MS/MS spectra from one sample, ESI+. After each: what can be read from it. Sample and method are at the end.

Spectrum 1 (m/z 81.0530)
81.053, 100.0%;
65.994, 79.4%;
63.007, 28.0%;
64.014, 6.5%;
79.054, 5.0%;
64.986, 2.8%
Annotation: Best ion formula, uncertain: C5H6N+. What was isolated is the M+1 isotope of that ion. RT = 17.5 min

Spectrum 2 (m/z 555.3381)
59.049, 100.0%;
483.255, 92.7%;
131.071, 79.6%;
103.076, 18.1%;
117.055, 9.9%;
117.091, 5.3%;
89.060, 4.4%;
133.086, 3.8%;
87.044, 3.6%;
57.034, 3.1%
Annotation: Best ion formula, uncertain: C26H51O12+. RT = 17.5 min

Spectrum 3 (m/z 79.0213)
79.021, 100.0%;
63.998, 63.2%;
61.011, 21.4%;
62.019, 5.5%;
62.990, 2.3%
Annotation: C2H6OS, seen as [M+H]+; assigned to Dimethyl sulfoxide, C[S+](C)[O-]. RT = 17.5 min.
Candidates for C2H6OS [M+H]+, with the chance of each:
Dimethyl sulfoxide, C[S+](C)[O-]: 0.90
other: 0.10

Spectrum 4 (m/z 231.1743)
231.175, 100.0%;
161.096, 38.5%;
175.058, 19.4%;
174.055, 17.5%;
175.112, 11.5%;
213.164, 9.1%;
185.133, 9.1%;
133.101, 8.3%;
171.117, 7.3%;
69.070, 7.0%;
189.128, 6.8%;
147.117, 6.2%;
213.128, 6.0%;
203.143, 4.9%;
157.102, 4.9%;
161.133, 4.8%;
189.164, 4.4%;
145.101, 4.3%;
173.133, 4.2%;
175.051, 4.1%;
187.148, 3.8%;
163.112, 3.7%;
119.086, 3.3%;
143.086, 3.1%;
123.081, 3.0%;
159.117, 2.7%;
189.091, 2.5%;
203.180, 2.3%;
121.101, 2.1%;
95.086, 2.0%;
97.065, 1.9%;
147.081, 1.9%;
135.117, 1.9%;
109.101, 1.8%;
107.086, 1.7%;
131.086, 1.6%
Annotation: Ion formula C16H23O+; adduct and structure open. This scan alone may not settle the call. RT = 17.5 min

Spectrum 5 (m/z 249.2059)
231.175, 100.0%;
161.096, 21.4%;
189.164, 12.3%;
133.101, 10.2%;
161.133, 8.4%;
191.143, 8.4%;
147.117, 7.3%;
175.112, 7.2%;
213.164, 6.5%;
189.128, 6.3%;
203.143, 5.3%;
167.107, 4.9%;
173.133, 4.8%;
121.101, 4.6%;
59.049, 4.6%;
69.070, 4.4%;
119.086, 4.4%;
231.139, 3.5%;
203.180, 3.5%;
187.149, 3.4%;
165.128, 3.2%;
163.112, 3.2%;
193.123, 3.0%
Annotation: Best ion formula, uncertain: C13H29O4+. This spectrum alone may not be enough to confirm it. Some main peaks are unassigned, so the spectrum may be mixed. RT = 17.5 min

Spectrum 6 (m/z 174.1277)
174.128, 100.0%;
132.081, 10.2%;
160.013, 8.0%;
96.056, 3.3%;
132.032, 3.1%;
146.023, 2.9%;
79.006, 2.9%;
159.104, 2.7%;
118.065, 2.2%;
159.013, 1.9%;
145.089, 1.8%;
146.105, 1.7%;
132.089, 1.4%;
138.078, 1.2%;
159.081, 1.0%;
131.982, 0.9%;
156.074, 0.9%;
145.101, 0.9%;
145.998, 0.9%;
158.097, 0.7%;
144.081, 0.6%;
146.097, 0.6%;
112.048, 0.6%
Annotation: C12H16N+; most likely C12H15N as [M+H]+. No structure assigned. RT = 17.5 min

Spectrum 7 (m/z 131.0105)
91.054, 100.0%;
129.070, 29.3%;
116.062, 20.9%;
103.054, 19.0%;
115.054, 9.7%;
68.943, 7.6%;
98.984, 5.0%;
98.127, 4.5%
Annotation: Reads as inorganic or metal-containing ion. This scan alone may not settle the call. RT = 17.5 min

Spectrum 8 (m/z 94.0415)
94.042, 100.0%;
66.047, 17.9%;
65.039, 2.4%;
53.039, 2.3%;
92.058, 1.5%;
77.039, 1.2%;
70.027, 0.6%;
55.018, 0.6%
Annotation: Neutral losses: CO to 66.047. Low-mass fragments fit 77.039 C6H5+, 65.039 C5H5+, 53.039 C4H5+. RT = 17.5 min

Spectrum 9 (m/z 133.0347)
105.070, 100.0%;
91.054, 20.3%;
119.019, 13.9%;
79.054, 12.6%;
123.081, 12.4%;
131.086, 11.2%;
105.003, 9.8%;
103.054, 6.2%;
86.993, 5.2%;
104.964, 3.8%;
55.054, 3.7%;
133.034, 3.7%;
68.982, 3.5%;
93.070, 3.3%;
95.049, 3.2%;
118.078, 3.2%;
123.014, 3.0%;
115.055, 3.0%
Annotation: Reads as magnesium adduct ion (MgC3H9O4+). This scan alone may not settle the call. RT = 17.5 min

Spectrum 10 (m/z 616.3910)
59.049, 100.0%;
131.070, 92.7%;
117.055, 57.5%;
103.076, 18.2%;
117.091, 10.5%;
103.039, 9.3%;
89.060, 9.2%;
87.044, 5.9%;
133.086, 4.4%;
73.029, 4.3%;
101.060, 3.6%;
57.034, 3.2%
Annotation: C28H58NO13+; most likely C28H54O13 as [M+NH4]+. No structure assigned. RT = 17.5 min.
Candidates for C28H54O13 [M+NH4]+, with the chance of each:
CCOC(=O)CCOCCOCCOCCOCCOCCOCCOCCOCCOCCC(=O)OC(C)(C)C: 0.24
other: 0.76

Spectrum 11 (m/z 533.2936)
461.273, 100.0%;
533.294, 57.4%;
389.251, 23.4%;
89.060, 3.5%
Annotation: C24H46NaO11+; most likely C24H46O11 as [M+Na]+. No structure assigned. RT = 17.5 min

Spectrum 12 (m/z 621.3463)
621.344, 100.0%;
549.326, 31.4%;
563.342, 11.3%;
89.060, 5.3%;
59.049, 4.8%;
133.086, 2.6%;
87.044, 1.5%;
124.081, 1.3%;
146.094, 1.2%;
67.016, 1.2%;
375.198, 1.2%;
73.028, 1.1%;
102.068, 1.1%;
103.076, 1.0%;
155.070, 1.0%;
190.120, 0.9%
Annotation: C28H54NaO13+; most likely C28H54O13 as [M+Na]+. No structure assigned. Another ion of the same compound would help confirm this. RT = 17.6 min

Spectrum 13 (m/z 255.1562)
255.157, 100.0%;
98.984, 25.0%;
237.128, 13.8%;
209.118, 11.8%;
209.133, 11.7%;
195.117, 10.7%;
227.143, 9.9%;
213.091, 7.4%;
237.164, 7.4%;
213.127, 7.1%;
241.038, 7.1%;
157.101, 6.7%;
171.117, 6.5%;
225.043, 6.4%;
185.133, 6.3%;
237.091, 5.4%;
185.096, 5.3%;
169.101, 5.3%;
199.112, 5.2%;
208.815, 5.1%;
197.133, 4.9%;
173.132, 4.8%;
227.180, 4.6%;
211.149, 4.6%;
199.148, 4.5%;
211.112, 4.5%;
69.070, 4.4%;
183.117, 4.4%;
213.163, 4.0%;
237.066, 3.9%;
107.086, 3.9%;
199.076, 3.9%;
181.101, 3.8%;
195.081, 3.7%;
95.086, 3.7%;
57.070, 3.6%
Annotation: Low-mass fragments fit 69.070 C5H9+, 57.070 C4H9+. RT = 17.6 min

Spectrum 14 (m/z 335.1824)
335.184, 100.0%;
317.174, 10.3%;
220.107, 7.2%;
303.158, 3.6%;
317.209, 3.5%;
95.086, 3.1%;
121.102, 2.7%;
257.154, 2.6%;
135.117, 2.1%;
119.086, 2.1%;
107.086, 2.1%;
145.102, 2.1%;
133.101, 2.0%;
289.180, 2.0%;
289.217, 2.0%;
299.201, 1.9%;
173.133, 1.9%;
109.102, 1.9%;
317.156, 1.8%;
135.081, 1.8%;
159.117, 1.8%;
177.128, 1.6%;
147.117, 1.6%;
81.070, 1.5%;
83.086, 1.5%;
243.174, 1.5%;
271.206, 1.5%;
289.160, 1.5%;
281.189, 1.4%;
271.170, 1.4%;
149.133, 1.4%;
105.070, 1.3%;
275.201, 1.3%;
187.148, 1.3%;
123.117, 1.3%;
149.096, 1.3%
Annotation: Best ion formula, uncertain: C17H28NaO5+. This scan alone may not settle the call. RT = 17.6 min.
Candidates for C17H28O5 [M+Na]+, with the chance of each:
Arteether, CCOC1OC2OC3(C)CCC4C(C)CCC(C1C)C24OO3: 0.16
CC1CCC2C(C)C(CCO)OC3OC4(C)CCC1C32OO4: 0.03
other: 0.81

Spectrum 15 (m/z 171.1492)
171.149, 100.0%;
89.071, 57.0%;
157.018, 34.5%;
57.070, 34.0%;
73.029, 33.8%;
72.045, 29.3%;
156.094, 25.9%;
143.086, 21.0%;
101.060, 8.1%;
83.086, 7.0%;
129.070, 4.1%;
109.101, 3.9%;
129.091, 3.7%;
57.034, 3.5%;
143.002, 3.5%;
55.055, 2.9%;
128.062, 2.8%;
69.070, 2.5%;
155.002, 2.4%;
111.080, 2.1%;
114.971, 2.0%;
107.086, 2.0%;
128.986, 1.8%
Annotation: Tentatively 3-Cyclohexyl-1,1-dimethylurea, CN(C)C(=O)NC1CCCCC1 or a related isomer (C9H18N2O, [M+H]+). RT = 17.6 min.
Candidates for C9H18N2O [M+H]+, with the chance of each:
3-Cyclohexyl-1,1-dimethylurea, CN(C)C(=O)NC1CCCCC1: 0.31
other: 0.69

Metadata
Instrument: Q Exactive HF
Preparation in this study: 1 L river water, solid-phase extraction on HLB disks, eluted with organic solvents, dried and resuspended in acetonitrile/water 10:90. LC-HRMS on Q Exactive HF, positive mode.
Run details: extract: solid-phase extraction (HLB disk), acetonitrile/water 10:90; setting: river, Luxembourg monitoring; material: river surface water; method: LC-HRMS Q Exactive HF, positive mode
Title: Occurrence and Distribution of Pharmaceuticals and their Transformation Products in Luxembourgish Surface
